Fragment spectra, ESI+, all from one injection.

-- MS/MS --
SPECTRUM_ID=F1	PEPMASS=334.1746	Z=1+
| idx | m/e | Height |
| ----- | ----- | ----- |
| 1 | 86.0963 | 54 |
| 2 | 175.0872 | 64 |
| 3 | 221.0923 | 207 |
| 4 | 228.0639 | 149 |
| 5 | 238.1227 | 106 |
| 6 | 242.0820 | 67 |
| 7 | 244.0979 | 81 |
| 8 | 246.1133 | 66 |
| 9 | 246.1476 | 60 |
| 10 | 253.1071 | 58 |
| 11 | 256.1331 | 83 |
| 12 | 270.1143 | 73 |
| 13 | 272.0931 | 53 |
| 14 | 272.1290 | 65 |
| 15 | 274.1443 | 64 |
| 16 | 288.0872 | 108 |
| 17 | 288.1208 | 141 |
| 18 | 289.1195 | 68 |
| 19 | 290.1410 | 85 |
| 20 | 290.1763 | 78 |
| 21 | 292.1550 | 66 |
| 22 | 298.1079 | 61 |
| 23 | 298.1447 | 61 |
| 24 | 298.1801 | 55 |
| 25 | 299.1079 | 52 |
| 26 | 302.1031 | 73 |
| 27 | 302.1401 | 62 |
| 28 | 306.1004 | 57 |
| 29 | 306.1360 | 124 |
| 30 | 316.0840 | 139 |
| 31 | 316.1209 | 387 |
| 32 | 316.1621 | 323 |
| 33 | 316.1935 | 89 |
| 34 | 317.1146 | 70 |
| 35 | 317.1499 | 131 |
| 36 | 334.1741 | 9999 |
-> Mass differences fit NH3 to 317.1499. Fragments with one fitting formula: 86.0963 C5H12N+. No confident formula. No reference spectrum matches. Eluted at 220 s.

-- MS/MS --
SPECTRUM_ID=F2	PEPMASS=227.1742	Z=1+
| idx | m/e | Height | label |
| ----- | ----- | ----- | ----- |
| 1 | 96.0803 | 223 | C6H10N+ |
| 2 | 100.1117 | 908 | C6H14N+ |
| 3 | 114.0911 | 299 | C6H12NO+ |
| 4 | 123.0810 | 55 |  |
| 5 | 135.0806 | 53 |  |
| 6 | 149.0599 | 57 |  |
| 7 | 153.0912 | 61 |  |
| 8 | 163.0744 | 113 |  |
| 9 | 167.0702 | 345 |  |
| 10 | 167.1066 | 54 |  |
| 11 | 171.0807 | 89 |  |
| 12 | 171.1167 | 55 |  |
| 13 | 181.0860 | 266 |  |
| 14 | 181.1016 | 106 |  |
| 15 | 182.1176 | 53 |  |
| 16 | 183.1166 | 60 |  |
| 17 | 185.0954 | 81 |  |
| 18 | 191.0692 | 82 |  |
| 19 | 191.1061 | 51 |  |
| 20 | 195.0654 | 52 |  |
| 21 | 199.0745 | 180 |  |
| 22 | 199.1104 | 187 |  |
| 23 | 209.0804 | 187 |  |
| 24 | 209.0973 | 113 |  |
| 25 | 209.1167 | 63 |  |
| 26 | 209.1645 | 1903 | C12H21N2O+ |
| 27 | 210.1124 | 53 |  |
| 28 | 227.1749 | 9999 | C12H23N2O2+ (precursor) |
-> Likely formula C12H22N2O2 ([M+H]+, ion C12H23N2O2+). A better scan would help confirm this. Eluted at 233 s.
Ranked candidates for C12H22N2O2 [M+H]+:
  1,8-diazacyclotetradeca-7,14-diene-7,14-diol, OC1=NCCCCCC(O)=NCCCCC1, p=0.20
  1,8-diazacyclotetradecane-2,7-dione, O=C1CCCCC(=O)NCCCCCCN1, p=0.04
  other, p=0.76

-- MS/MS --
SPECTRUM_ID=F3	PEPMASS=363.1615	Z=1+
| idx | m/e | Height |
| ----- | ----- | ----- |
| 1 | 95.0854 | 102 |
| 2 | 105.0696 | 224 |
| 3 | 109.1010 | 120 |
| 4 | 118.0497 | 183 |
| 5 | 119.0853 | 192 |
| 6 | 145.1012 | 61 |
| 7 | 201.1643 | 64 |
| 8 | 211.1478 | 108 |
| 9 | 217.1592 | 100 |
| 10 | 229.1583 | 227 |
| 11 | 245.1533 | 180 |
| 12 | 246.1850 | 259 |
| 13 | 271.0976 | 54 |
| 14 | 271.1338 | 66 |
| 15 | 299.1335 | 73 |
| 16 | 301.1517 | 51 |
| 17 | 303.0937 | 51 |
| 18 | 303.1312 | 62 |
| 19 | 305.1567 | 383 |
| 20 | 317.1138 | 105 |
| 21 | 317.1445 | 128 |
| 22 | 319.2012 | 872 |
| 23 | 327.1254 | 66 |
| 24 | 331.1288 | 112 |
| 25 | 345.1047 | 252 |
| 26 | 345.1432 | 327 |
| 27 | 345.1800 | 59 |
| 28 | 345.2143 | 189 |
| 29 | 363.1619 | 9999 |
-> Probably not a sample metabolite as such: calcium adduct ion, CaC14H31N2O4S+. Eluted at 247 s.

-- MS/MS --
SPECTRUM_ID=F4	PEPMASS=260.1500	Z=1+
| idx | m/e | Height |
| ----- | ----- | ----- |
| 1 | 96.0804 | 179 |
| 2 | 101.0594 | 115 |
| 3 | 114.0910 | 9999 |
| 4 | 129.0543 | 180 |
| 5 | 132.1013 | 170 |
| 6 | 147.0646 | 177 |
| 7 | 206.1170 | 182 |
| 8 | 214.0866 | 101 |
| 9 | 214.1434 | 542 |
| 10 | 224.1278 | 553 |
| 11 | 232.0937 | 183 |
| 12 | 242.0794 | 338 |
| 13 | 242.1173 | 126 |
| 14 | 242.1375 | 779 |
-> Fragments with one fitting formula: 114.0910 C6H12NO+. No confident formula. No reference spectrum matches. Eluted at 256 s.

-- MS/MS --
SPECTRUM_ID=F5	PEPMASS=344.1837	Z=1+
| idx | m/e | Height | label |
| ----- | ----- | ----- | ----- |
| 1 | 86.0967 | 66 |  |
| 2 | 102.0911 | 156 | C5H12NO+ |
| 3 | 117.0551 | 133 | C5H9O3+ |
| 4 | 137.0961 | 84 | C9H13O+ |
| 5 | 148.1118 | 1899 | C10H14N+ |
| 6 | 165.0906 | 352 | C10H13O2+ |
| 7 | 183.1029 | 85 |  |
| 8 | 203.1069 | 62 |  |
| 9 | 224.2013 | 118 |  |
| 10 | 235.0974 | 71 |  |
| 11 | 235.1342 | 71 |  |
| 12 | 244.1525 | 198 |  |
| 13 | 253.1080 | 84 |  |
| 14 | 263.0927 | 131 |  |
| 15 | 263.1294 | 119 |  |
| 16 | 266.1017 | 68 |  |
| 17 | 267.1229 | 67 |  |
| 18 | 270.1226 | 86 |  |
| 19 | 281.1022 | 238 |  |
| 20 | 281.1405 | 91 |  |
| 21 | 291.1239 | 120 |  |
| 22 | 298.1143 | 102 |  |
| 23 | 300.2318 | 74 |  |
| 24 | 308.1156 | 78 |  |
| 25 | 308.2212 | 113 |  |
| 26 | 309.0982 | 174 |  |
| 27 | 309.1351 | 219 |  |
| 28 | 316.1234 | 111 |  |
| 29 | 316.1613 | 78 |  |
| 30 | 326.0724 | 68 |  |
| 31 | 326.1092 | 157 |  |
| 32 | 326.1482 | 131 |  |
| 33 | 326.2326 | 284 |  |
| 34 | 327.1065 | 141 |  |
| 35 | 327.1429 | 128 |  |
| 36 | 344.1861 | 9999 | C20H26NO4+ (precursor) |
-> Best ion formula, uncertain: C20H26NO4+. Eluted at 289 s.

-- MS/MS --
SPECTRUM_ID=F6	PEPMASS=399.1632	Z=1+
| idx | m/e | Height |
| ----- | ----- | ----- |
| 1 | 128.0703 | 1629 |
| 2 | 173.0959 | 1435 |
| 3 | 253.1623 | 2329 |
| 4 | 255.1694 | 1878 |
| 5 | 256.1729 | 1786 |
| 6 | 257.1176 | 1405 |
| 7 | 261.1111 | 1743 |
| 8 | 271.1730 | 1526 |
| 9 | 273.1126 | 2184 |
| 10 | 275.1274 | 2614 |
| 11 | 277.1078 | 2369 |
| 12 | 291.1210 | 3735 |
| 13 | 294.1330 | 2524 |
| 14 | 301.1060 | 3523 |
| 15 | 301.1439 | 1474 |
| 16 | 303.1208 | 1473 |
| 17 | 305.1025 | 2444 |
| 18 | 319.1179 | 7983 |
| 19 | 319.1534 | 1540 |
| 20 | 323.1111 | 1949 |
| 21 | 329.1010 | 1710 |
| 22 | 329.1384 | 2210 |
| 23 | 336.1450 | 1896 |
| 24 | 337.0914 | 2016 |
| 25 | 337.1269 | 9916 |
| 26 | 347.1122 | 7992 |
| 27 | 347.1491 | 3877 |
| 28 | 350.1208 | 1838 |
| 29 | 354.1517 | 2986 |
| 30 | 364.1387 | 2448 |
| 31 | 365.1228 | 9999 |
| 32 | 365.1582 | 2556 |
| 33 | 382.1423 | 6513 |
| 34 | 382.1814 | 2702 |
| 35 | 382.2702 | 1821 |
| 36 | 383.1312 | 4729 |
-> Fragments with one fitting formula: 128.0703 C6H10NO2+. No confident formula. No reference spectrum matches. Eluted at 296 s.

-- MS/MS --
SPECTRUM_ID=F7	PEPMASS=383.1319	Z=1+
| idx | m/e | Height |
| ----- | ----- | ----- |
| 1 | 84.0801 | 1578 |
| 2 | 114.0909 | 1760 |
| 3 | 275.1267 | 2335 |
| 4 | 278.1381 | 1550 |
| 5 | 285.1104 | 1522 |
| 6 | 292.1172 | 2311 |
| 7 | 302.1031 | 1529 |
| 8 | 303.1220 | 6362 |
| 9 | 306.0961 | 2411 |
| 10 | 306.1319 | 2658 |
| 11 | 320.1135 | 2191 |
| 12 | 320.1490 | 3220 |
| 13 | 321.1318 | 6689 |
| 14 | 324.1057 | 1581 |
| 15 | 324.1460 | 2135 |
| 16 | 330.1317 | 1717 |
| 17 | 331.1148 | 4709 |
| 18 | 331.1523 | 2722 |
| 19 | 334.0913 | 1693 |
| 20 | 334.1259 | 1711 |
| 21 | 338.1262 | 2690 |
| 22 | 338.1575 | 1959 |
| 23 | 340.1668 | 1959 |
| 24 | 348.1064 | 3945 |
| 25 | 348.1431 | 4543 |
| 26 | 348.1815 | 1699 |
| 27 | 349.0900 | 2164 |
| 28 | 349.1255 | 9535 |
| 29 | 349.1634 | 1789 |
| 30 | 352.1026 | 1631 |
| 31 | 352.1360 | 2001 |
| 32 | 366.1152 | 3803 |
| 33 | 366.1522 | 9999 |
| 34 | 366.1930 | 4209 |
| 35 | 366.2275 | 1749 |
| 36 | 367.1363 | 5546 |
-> Fragments with one fitting formula: 114.0909 C6H12NO+, 84.0801 C5H10N+. No confident formula. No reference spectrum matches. Eluted at 297 s.

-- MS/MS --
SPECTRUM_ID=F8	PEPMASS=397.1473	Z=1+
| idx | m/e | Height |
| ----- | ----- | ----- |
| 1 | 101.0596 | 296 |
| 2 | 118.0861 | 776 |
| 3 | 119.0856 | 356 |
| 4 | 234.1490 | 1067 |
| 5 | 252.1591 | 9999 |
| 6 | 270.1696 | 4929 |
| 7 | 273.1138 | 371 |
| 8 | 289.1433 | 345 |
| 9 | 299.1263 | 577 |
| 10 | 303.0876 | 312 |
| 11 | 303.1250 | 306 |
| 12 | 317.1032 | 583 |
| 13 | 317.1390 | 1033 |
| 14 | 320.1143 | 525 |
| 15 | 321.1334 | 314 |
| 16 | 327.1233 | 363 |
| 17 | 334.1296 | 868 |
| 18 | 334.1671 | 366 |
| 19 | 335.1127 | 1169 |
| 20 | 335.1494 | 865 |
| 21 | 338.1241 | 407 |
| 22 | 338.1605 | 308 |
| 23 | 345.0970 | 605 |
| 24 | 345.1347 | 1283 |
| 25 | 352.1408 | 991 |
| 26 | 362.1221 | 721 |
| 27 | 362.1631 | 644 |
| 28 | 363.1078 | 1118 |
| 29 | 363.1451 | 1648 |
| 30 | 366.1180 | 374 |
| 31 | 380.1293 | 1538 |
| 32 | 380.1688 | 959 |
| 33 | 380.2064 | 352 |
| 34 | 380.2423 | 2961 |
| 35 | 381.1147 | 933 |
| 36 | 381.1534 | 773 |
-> Best ion formula, uncertain: C19H25O9+. The call may need more than this one scan. Some main peaks are unassigned, so the spectrum may be mixed. Eluted at 298 s.

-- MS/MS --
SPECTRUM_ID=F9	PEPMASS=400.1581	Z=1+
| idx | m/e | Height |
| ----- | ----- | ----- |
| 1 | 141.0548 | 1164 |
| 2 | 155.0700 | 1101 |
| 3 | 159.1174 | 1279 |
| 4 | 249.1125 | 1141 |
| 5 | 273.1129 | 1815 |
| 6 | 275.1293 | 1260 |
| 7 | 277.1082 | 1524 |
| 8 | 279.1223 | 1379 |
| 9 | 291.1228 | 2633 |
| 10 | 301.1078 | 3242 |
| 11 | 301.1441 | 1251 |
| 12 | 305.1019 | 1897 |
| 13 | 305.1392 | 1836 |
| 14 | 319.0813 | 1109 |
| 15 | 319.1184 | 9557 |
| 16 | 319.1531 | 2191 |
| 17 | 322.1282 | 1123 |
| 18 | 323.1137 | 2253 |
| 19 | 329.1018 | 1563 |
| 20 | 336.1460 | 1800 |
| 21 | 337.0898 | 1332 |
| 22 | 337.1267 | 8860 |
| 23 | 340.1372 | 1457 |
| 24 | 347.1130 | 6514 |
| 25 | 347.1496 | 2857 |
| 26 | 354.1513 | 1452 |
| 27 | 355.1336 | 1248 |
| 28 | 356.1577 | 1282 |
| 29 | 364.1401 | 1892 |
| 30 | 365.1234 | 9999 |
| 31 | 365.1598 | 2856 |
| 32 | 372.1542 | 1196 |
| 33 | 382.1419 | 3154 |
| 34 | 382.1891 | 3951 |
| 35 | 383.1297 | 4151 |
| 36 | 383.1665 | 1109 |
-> Likely formula C18H22O9 ([M+NH4]+, ion C18H26NO9+). Eluted at 300 s.

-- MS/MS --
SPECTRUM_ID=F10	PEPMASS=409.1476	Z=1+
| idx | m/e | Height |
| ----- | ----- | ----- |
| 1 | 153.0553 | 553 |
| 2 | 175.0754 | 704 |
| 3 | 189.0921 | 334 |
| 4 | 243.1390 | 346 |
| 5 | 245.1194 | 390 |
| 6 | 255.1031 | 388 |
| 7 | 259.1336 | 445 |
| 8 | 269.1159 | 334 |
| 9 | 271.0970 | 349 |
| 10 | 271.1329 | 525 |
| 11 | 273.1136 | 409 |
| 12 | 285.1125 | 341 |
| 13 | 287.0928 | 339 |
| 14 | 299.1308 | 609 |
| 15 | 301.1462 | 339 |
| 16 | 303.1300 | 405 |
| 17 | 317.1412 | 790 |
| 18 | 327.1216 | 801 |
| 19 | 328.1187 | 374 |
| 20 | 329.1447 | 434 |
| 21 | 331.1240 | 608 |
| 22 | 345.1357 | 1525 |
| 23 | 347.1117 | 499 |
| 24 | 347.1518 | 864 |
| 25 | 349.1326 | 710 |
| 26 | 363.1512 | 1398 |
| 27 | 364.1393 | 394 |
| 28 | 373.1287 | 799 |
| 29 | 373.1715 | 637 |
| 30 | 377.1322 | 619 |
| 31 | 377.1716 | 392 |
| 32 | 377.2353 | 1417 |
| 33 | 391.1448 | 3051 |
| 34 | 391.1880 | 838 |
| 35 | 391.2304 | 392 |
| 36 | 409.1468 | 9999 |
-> The ion is C20H25O9+. Eluted at 308 s.

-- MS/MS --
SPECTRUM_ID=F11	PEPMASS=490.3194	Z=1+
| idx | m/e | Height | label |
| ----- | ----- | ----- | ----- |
| 1 | 87.0437 | 733 | C4H7O2+ |
| 2 | 89.0594 | 8681 | C4H9O2+ |
| 3 | 103.0387 | 322 |  |
| 4 | 104.1064 | 230 |  |
| 5 | 107.0700 | 897 | C4H11O3+ |
| 6 | 117.0909 | 146 |  |
| 7 | 129.0548 | 111 |  |
| 8 | 130.0860 | 177 |  |
| 9 | 131.0701 | 449 | C6H11O3+ |
| 10 | 133.0857 | 9999 | C6H13O3+ |
| 11 | 151.0962 | 185 |  |
| 12 | 175.0965 | 190 |  |
| 13 | 177.1119 | 2737 | C8H17O4+ |
| 14 | 184.0734 | 113 |  |
| 15 | 221.1379 | 310 |  |
| 16 | 239.1483 | 207 |  |
| 17 | 283.1745 | 209 |  |
| 18 | 327.2015 | 237 |  |
| 19 | 459.2800 | 356 |  |
| 20 | 472.2036 | 142 |  |
-> Likely formula C21H44O11 ([M+NH4]+, ion C21H48NO11+). A better scan would help confirm this. Eluted at 315 s.
Ranked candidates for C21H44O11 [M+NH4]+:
  COCCOCCOCCOCCOCCOCCOCCOCCOCCOCCO, p=0.38
  other, p=0.62

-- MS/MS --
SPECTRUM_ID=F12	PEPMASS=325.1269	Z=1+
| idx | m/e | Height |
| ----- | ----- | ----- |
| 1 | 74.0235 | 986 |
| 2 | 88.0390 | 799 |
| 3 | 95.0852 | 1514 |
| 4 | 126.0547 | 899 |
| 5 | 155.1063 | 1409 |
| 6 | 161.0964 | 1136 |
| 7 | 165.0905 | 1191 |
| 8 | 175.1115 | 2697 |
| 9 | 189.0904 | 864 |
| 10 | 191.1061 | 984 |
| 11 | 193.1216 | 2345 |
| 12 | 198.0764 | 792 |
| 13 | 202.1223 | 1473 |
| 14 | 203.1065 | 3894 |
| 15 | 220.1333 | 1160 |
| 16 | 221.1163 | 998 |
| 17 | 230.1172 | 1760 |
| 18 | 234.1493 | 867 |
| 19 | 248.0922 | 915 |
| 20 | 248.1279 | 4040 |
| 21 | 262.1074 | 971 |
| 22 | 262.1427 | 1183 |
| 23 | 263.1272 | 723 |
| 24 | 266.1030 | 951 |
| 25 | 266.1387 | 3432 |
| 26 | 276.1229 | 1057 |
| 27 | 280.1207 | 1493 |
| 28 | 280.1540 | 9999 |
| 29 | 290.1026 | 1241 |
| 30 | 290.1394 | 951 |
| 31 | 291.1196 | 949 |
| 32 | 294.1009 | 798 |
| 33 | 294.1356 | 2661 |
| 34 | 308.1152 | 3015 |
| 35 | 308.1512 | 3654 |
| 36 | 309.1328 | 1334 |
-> Reads as metal adduct ion. Eluted at 323 s.

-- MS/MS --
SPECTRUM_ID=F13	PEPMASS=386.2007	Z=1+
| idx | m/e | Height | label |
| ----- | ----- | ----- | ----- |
| 1 | 59.0489 | 331 |  |
| 2 | 103.0386 | 3354 | C4H7O3+ |
| 3 | 103.0750 | 701 | C5H11O2+ |
| 4 | 117.0543 | 9999 | C5H9O3+ |
| 5 | 133.0859 | 233 |  |
| 6 | 147.0649 | 655 | C6H11O4+ |
| 7 | 147.1013 | 335 |  |
| 8 | 161.0806 | 1442 | C7H13O4+ |
| 9 | 163.0959 | 186 |  |
| 10 | 287.1280 | 193 |  |
| 11 | 305.1385 | 336 |  |
| 12 | 323.1125 | 250 |  |
| 13 | 323.1489 | 280 |  |
| 14 | 333.1329 | 345 |  |
| 15 | 351.1071 | 232 |  |
| 16 | 351.1437 | 447 |  |
-> Tentatively COC(=O)COCCOCCOCCOCCOCCOCC(=O)O or a related isomer (C15H28O10, [M+NH4]+). Eluted at 331 s.
Ranked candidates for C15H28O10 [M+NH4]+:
  COC(=O)COCCOCCOCCOCCOCCOCC(=O)O, p=0.25
  other, p=0.75

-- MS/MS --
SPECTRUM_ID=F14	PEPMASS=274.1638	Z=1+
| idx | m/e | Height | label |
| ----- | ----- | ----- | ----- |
| 1 | 69.0695 | 226 |  |
| 2 | 96.0804 | 2851 | C6H10N+ |
| 3 | 114.0910 | 9999 | C6H12NO+ |
| 4 | 129.0543 | 187 |  |
| 5 | 129.0907 | 2510 | C7H13O2+ |
| 6 | 146.1172 | 988 | C7H16NO2+ |
| 7 | 147.0648 | 133 |  |
| 8 | 178.1223 | 429 | C11H16NO+ |
| 9 | 180.1379 | 631 | C11H18NO+ |
| 10 | 182.1533 | 107 |  |
| 11 | 206.1171 | 3752 | C12H16NO2+ |
| 12 | 212.1640 | 116 |  |
| 13 | 224.1276 | 8588 | C12H18NO3+ |
| 14 | 228.1037 | 113 |  |
| 15 | 228.1590 | 2362 | C12H22NO3+ |
| 16 | 239.1281 | 105 |  |
| 17 | 242.1382 | 550 | C12H20NO4+ |
| 18 | 256.0983 | 232 |  |
| 19 | 256.1538 | 4445 | C13H22NO4+ |
-> Tentatively 6-[(6-methoxy-6-oxohexyl)amino]-6-oxohexanoic acid, COC(=O)CCCCCNC(=O)CCCCC(=O)O (C13H23NO5, [M+H]+). Likely class: Fatty Acyls. Eluted at 389 s.
Ranked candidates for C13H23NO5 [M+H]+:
  6-[(6-methoxy-6-oxohexyl)amino]-6-oxohexanoic acid, COC(=O)CCCCCNC(=O)CCCCC(=O)O, p=0.67
  other, p=0.33

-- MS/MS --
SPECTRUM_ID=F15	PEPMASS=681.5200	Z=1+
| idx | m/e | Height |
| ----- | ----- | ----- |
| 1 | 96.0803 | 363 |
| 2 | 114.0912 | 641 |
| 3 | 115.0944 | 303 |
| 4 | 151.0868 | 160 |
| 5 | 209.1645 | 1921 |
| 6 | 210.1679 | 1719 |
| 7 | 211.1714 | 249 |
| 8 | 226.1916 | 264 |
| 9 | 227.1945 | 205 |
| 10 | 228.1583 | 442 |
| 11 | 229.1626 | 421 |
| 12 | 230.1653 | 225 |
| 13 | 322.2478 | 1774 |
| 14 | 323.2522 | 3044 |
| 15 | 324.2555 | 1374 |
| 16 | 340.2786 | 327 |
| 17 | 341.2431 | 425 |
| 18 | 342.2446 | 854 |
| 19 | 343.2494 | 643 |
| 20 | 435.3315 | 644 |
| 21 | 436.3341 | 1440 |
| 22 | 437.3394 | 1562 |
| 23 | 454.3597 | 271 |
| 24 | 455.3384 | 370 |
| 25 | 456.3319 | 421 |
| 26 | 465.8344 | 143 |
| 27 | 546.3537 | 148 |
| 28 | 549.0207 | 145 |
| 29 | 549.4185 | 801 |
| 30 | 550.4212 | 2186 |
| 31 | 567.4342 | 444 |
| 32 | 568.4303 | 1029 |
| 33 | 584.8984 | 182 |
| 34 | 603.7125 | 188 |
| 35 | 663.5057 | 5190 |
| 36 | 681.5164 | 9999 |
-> Fragments with one fitting formula: 114.0912 C6H12NO+, 96.0803 C6H10N+. No confident formula. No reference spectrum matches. Eluted at 462 s.

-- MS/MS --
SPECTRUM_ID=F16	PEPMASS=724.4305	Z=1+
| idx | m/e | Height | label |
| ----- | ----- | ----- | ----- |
| 1 | 59.0493 | 240 |  |
| 2 | 73.0281 | 9999 | C3H5O2+ |
| 3 | 73.0647 | 237 |  |
| 4 | 73.9345 | 116 |  |
| 5 | 83.0490 | 148 |  |
| 6 | 86.0962 | 175 |  |
| 7 | 87.0437 | 1864 | C4H7O2+ |
| 8 | 89.0594 | 9091 | C4H9O2+ |
| 9 | 96.8867 | 124 |  |
| 10 | 104.1071 | 438 |  |
| 11 | 107.0701 | 926 | C4H11O3+ |
| 12 | 113.0599 | 300 |  |
| 13 | 117.0543 | 5170 | C5H9O3+ |
| 14 | 117.0908 | 379 |  |
| 15 | 122.0976 | 142 |  |
| 16 | 131.0700 | 692 | C6H11O3+ |
| 17 | 133.0856 | 6855 | C6H13O3+ |
| 18 | 156.8740 | 144 |  |
| 19 | 161.0800 | 720 | C7H13O4+ |
| 20 | 175.0973 | 139 |  |
| 21 | 177.1117 | 1110 | C8H17O4+ |
| 22 | 184.0739 | 356 |  |
| 23 | 205.1070 | 830 | C9H17O5+ |
| 24 | 242.9618 | 135 |  |
| 25 | 271.1695 | 141 |  |
| 26 | 288.2527 | 137 |  |
| 27 | 288.9314 | 147 |  |
| 28 | 321.3094 | 228 |  |
| 29 | 335.7835 | 147 |  |
| 30 | 404.3092 | 130 |  |
| 31 | 404.3650 | 157 |  |
| 32 | 456.0735 | 133 |  |
-> Likely formula C31H62O17 ([M+NH4]+, ion C31H66NO17+). Likely class: Carboxylic acids and derivatives. Eluted at 502 s.
Ranked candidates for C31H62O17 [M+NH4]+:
  O=C(O)CCOCCOCCOCCOCCOCCOCCOCCOCCOCCOCCOCCOCCOCCOCCO, p=0.15
  O=COCCOCCOCCOCCOCCOCCOCCOCCOCCOCCOCCOCCOCCOCCOCCO (in silico), p=0.10
  COC(=O)COCCOCCOCCOCCOCCOCCOCCOCCOCCOCCOCCOCCOCCOCCO, p=0.08
  other, p=0.67

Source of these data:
Source given for the study: environmental samples
MS platform: LTQ Orbitrap Elite
Sample metadata: material: bulk seawater dissolved organic matter; extract: solid phase extraction, PPL 200 mg
Title: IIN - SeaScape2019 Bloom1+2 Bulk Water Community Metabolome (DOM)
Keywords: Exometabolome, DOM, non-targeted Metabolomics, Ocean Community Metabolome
